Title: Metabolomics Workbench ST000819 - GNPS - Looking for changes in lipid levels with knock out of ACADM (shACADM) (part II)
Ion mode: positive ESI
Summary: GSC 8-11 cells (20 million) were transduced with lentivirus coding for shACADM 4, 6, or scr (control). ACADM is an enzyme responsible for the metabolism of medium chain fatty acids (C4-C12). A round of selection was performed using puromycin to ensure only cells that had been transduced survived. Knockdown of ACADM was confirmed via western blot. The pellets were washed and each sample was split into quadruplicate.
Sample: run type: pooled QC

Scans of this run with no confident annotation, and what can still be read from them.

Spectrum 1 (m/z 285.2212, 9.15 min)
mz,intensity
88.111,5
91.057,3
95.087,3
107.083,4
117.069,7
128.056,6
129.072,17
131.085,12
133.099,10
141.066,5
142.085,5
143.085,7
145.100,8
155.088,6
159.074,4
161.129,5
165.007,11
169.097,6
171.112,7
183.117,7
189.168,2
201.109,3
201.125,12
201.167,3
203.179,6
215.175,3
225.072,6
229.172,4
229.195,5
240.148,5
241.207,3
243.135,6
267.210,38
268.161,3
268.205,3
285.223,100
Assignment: Ion formula probably C20H29O+.

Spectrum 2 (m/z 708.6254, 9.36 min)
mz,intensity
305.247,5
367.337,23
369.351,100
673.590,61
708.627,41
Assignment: [M+NH4]+ of C47H78O3; a weak lead is CCCc1oc(CCCCCCCCCCC(=O)OC2CCC3(C)C(=CCC4C3CCC3(C)C(C(C)CCCC(C)C)CCC43)C2)c(C)c1C or something close to it. Likely class: Steroids and steroid derivatives.
Assigned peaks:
  708.627 C47H82NO3+ precursor
  673.590 C47H77O2+ (H2O + NH3 lost)
  369.351 C27H45+
  367.337 C27H43+
  305.247 C20H33O2+

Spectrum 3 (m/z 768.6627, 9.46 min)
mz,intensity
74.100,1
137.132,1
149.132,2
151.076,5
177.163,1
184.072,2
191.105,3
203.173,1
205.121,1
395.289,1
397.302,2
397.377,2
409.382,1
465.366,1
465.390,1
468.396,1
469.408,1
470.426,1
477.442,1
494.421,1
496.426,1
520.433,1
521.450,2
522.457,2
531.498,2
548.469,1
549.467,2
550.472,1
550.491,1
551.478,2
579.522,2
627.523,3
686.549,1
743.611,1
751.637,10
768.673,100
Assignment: Precursor loses NH3 to 751.637. By mass alone: 149.132 C11H17+, 137.132 C10H17+.
